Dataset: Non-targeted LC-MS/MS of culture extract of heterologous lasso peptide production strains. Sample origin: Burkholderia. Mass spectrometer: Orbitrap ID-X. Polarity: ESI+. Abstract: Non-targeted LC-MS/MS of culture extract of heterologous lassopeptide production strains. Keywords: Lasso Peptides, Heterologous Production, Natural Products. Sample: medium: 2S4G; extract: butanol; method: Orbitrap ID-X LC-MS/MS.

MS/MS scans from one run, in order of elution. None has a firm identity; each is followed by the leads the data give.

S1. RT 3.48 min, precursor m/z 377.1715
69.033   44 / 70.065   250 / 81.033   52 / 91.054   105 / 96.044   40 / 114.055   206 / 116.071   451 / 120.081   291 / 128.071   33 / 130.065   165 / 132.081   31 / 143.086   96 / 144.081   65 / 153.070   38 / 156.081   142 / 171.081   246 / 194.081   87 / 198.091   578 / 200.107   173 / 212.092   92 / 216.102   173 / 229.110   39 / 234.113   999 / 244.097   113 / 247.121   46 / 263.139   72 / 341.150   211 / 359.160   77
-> Likely formula C19H24N2O6 ([M+H]+, ion C19H25N2O6+). Class: Carboxylic acids and derivatives. Confidence 0.86.
Assigned peaks: 69.033: C4H5O+ | 70.065: C4H8N+ | 81.033: C5H5O+ | 91.054: C7H7+ | 114.055: C5H8NO2+ | 116.071: C5H10NO2+ | 120.081: C8H10N+ | 130.065: C9H8N+ | 143.086: C11H11+ | 144.081: C10H10N+ | 156.081: C11H10N+ | 171.081: C12H11O+ | 194.081: C10H12NO3+ | 198.091: C13H12NO+ | 200.107: C13H14NO+ | 212.092: C10H14NO4+ | 216.102: C13H14NO2+ | 234.113: C13H16NO3+ | 244.097: C14H14NO3+ | 263.139: C14H19N2O3+ | 341.150: C19H21N2O4+ (2 H2O lost) | 359.160: C19H23N2O5+ (H2O lost)

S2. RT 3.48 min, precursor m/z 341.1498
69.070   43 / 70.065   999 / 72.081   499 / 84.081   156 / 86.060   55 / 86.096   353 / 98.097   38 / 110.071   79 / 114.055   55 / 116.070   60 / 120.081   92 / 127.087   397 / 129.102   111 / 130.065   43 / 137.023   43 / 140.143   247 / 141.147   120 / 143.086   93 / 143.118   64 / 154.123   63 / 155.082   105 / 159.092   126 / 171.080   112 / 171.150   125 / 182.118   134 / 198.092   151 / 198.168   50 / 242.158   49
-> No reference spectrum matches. Candidate ion formulas, none certain: C19H21N2O4+ (92% of fragment height). If right, neutral C19H20N2O4, [M+H]+. Assuming C19H21N2O4+: assigned ions: 198.092 C13H12NO+, 182.118 C10H16NO2+, 171.080 C12H11O+, 159.092 C10H11N2+, 155.082 C7H11N2O2+, 154.123 C9H16NO+, 143.118 C7H15N2O+, 143.086 C11H11+, 137.023 C7H5O3+, 130.065 C9H8N+, 129.102 C6H13N2O+, 127.087 C6H11N2O+, 120.081 C8H10N+, 116.070 C5H10NO2+, 114.055 C5H8NO2+, 86.096 C5H12N+, 86.060 C4H8NO+, 84.081 C5H10N+, 72.081 C4H10N+, 70.065 C4H8N+, 69.070 C5H9+.

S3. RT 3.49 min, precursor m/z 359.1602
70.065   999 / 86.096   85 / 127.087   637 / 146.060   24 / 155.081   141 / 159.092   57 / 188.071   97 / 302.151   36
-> Best ion formula, uncertain: C19H23N2O5+. Confidence 0.51.
Assigned peaks: 70.065: C4H8N+ | 86.096: C5H12N+ | 127.087: C6H11N2O+ | 155.081: C7H11N2O2+ | 159.092: C10H11N2+ | 188.071: C11H10NO2+

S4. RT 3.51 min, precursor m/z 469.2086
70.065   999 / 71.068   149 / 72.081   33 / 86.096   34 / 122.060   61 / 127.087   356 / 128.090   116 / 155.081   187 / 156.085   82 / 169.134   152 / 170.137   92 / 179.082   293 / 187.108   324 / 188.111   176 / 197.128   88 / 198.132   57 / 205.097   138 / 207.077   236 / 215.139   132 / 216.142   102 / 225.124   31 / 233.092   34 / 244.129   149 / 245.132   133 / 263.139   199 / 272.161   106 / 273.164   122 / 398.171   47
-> Best ion formula, uncertain: C24H29N4O6+. Confidence 0.76.
Assigned peaks: 70.065: C4H8N+ | 122.060: C7H8NO+ | 127.087: C6H11N2O+ | 155.081: C7H11N2O2+ | 169.134: C9H17N2O+ | 179.082: C9H11N2O2+ | 187.108: C8H15N2O3+ | 197.128: C10H17N2O2+ | 205.097: C11H13N2O2+ | 207.077: C10H11N2O3+ | 215.139: C10H19N2O3+ | 244.129: C10H18N3O4+ | 245.132: C19H17+ | 263.139: C14H19N2O3+ | 272.161: C12H22N3O4+ | 273.164: C21H21+ | 398.171: C21H24N3O5+ (C3H5NO lost)

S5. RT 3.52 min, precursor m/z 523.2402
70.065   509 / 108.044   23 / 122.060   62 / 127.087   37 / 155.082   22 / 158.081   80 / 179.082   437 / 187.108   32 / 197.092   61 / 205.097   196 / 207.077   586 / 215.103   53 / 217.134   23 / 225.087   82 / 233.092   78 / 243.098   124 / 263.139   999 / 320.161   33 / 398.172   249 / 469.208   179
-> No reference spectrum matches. Candidate ion formulas, none certain: C24H35N4O9+ (100% of fragment height). Mass differences fit 3 H2O to 469.208. Fragments with one fitting formula: 158.081 C7H12NO3+, 122.060 C7H8NO+, 70.065 C4H8N+. Commonly read as 70.065 (proline immonium), though other structures fit.

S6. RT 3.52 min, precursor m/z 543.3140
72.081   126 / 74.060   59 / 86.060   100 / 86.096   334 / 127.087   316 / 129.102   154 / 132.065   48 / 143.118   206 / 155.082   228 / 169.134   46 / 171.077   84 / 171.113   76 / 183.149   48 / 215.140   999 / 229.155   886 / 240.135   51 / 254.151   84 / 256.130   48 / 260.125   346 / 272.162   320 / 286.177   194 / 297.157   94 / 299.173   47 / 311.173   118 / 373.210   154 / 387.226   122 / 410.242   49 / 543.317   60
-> Likely formula C24H42N6O8 ([M+H]+, ion C24H43N6O8+). Class: Carboxylic acids and derivatives. This scan alone may not settle the call. Confidence 0.88.
Assigned peaks: 72.081: C4H10N+ | 74.060: C3H8NO+ | 86.060: C4H8NO+ | 86.096: C5H12N+ | 127.087: C6H11N2O+ | 129.102: C6H13N2O+ | 132.065: C5H10NO3+ | 143.118: C7H15N2O+ | 155.082: C7H11N2O2+ | 169.134: C9H17N2O+ | 171.077: C7H11N2O3+ | 171.113: C8H15N2O2+ | 183.149: C10H19N2O+ | 215.140: C10H19N2O3+ | 229.155: C11H21N2O3+ | 240.135: C11H18N3O3+ | 254.151: C12H20N3O3+ | 256.130: C11H18N3O4+ | 260.125: C10H18N3O5+ | 311.173: C16H25NO5+• | 373.210: C18H31NO7+• | 387.226: C19H33NO7+• | 543.317: C24H43N6O8+ precursor

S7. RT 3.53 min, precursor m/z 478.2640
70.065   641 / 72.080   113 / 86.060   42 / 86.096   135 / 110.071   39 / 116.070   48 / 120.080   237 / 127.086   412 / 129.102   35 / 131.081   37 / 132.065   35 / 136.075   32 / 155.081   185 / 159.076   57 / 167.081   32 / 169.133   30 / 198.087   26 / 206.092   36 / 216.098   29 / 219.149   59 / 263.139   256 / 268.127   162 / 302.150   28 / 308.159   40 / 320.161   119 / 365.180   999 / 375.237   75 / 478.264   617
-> Best ion formula, uncertain: C21H37N5NaO6+. Confidence 0.63.
Assigned peaks: 70.065: C4H8N+ | 72.080: C4H10N+ | 86.060: C4H8NO+ | 86.096: C5H12N+ | 116.070: C5H10NO2+ | 120.080: C8H10N+ | 127.086: C6H11N2O+ | 155.081: C7H11N2O2+ | 159.076: C6H11N2O3+ | 219.149: C13H19N2O+ | 263.139: C14H19N2O3+ | 268.127: C10H19N3NaO4+ | 320.161: C16H22N3O4+ | 365.180: C15H26N4NaO5+ | 375.237: C18H32N4NaO3+ | 478.264: C21H37N5NaO6+ precursor

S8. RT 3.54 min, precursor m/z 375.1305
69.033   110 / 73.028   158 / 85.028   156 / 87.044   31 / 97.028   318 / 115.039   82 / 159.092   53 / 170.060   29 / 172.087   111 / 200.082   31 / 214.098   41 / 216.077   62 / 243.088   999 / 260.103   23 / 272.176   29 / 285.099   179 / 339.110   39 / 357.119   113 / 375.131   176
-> Likely formula C17H18N4O6 ([M+H]+, ion C17H19N4O6+). Class: Pteridines and derivatives. Confidence 0.98.
Possible structures for C17H18N4O6 [M+H]+ (probability): Vitamin B2 aldehyde, Cc1cc2nc3c(=O)[nH]c(=O)nc-3n(CC(O)C(O)C(O)C=O)c2cc1C, p=0.30 | Cc1cc2nc3c(=O)[nH]c(=O)nc-3n(CC3OC(O)C(O)C3O)c2cc1C, p=0.14 | something else, p=0.56
Assigned peaks: 69.033: C4H5O+ | 73.028: C3H5O2+ | 85.028: C4H5O2+ | 97.028: C5H5O2+ | 115.039: C5H7O3+ | 159.092: C10H11N2+ | 172.087: C10H10N3+ | 214.098: C12H12N3O+ | 216.077: C11H10N3O2+ | 243.088: C12H11N4O2+ | 285.099: C14H13N4O3+ (C3H6O3 lost) | 357.119: C17H17N4O5+ (H2O lost) | 375.131: C17H19N4O6+ precursor

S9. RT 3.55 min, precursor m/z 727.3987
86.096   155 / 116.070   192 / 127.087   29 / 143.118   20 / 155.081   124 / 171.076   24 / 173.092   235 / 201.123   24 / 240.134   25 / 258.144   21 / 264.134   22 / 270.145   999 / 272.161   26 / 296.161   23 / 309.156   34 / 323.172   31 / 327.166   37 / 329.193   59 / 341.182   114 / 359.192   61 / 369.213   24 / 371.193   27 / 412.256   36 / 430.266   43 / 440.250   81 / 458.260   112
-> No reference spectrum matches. Formula: undetermined. Fragments with one fitting formula: 173.092 C7H13N2O3+, 155.081 C7H11N2O2+, 116.070 C5H10NO2+, 86.096 C5H12N+. Commonly read as 86.096 (leucine or isoleucine immonium), though other structures fit.

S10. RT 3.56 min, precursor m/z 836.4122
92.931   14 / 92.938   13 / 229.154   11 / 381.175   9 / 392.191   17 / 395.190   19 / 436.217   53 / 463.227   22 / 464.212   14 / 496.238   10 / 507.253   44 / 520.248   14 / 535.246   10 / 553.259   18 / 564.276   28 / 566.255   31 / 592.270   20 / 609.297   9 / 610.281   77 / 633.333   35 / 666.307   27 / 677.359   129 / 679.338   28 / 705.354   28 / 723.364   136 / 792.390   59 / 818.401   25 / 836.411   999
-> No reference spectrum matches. Formula: undetermined. Mass differences fit H2O to 818.401, C8H13NO5 to 633.333.

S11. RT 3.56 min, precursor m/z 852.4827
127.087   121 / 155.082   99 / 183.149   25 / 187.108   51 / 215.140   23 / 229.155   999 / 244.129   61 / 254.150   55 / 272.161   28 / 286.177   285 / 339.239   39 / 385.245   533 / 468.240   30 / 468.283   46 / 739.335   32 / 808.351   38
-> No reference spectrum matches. Formula: undetermined. Fragments with one fitting formula: 155.082 C7H11N2O2+, 127.087 C6H11N2O+.

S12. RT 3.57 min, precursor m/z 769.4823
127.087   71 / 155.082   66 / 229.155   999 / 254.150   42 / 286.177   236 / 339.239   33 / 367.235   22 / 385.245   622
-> Likely formula C18H32N4O5 ([2M+H]+, ion C36H65N8O10+). Another ion of the same compound would help confirm this. Confidence 0.82.
Assigned peaks: 127.087: C6H11N2O+ | 155.082: C7H11N2O2+ | 229.155: C11H21N2O3+ | 254.150: C12H20N3O3+

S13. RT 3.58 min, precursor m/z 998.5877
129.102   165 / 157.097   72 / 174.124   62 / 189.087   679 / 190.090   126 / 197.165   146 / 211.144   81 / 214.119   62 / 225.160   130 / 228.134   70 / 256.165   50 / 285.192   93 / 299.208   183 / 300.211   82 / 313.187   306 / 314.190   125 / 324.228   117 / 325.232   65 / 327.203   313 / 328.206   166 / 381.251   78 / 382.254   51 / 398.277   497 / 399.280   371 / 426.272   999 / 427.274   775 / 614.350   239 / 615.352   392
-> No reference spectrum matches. Formula: undetermined. Fragments with one fitting formula: 174.124 C7H16N3O2+, 157.097 C7H13N2O2+, 129.102 C6H13N2O+.

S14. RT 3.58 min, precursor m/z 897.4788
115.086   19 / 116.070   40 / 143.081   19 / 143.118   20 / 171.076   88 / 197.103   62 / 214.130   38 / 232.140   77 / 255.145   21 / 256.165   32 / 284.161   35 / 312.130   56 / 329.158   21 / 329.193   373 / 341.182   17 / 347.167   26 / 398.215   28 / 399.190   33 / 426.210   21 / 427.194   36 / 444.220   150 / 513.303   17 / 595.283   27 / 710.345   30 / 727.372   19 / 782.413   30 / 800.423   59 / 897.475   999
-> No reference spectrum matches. Formula: undetermined. Fragments with one fitting formula: 171.076 C7H11N2O3+, 143.118 C7H15N2O+, 143.081 C6H11N2O2+, 116.070 C5H10NO2+.

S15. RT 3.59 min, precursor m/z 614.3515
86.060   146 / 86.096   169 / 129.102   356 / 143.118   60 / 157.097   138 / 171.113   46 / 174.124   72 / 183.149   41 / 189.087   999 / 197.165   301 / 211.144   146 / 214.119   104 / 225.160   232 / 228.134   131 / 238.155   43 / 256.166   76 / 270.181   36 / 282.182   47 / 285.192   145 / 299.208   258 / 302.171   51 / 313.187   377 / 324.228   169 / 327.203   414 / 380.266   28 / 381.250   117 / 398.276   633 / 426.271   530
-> Likely formula C27H47N7O9 ([M+H]+, ion C27H48N7O9+). Confidence 0.90.
Assigned peaks: 86.060: C4H8NO+ | 86.096: C5H12N+ | 129.102: C6H13N2O+ | 143.118: C7H15N2O+ | 157.097: C7H13N2O2+ | 171.113: C8H15N2O2+ | 174.124: C7H16N3O2+ | 183.149: C10H19N2O+ | 189.087: C7H13N2O4+ | 197.165: C11H21N2O+ | 211.144: C11H19N2O2+ | 214.119: C9H16N3O3+ | 225.160: C12H21N2O2+ | 228.134: C10H18N3O3+ | 238.155: C12H20N3O2+ | 256.166: C12H22N3O3+ | 282.182: C14H24N3O3+ | 285.192: C13H25N4O3+ | 299.208: C14H27N4O3+ | 302.171: C13H24N3O5+ | 324.228: C17H30N3O3+

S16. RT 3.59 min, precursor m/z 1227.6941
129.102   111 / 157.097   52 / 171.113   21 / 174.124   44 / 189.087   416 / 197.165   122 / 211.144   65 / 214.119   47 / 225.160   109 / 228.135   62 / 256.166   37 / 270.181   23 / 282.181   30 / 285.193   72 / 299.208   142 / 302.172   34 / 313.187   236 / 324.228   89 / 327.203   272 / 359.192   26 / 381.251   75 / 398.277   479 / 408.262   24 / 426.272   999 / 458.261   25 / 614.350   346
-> Likely formula C27H47N7O9 ([2M+H]+, ion C54H95N14O18+). Another ion of the same compound would help confirm this. Confidence 0.79.
Assigned peaks: 129.102: C6H13N2O+ | 157.097: C7H13N2O2+ | 174.124: C7H16N3O2+ | 189.087: C7H13N2O4+ | 197.165: C11H21N2O+ | 211.144: C11H19N2O2+ | 214.119: C9H16N3O3+ | 225.160: C12H21N2O2+ | 228.135: C10H18N3O3+ | 285.193: C13H25N4O3+ | 299.208: C14H27N4O3+ | 313.187: C14H25N4O4+ | 324.228: C17H30N3O3+

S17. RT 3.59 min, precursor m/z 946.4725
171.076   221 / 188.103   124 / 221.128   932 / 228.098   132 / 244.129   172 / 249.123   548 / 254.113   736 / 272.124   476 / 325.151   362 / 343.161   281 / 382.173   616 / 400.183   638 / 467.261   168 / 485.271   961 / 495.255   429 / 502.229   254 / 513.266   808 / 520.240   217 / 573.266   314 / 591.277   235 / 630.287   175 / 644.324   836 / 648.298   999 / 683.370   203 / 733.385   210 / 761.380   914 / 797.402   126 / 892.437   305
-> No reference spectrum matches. Formula: undetermined. Fragments with one fitting formula: 171.076 C7H11N2O3+.

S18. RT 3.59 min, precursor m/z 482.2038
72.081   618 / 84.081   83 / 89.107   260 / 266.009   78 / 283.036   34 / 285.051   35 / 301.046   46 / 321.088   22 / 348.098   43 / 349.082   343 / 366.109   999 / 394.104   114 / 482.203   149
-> Best ion formula, uncertain: C24H28N5O6+. Confidence 0.51.
Assigned peaks: 72.081: C4H10N+ | 84.081: C5H10N+ | 89.107: C4H13N2+ | 301.046: C14H9N2O6+ | 348.098: C19H14N3O4+ | 349.082: C19H13N2O5+ | 366.109: C19H16N3O5+ | 394.104: C20H16N3O6+ (C4H12N2 lost) | 482.203: C24H28N5O6+ precursor

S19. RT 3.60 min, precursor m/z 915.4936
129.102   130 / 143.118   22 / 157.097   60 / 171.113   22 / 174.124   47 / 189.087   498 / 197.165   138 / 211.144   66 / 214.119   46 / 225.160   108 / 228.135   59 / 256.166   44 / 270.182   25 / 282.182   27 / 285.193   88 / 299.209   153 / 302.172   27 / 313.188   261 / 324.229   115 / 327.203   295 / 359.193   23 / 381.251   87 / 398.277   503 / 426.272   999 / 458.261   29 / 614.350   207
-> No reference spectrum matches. Formula: undetermined. Fragments with one fitting formula: 157.097 C7H13N2O2+, 129.102 C6H13N2O+.
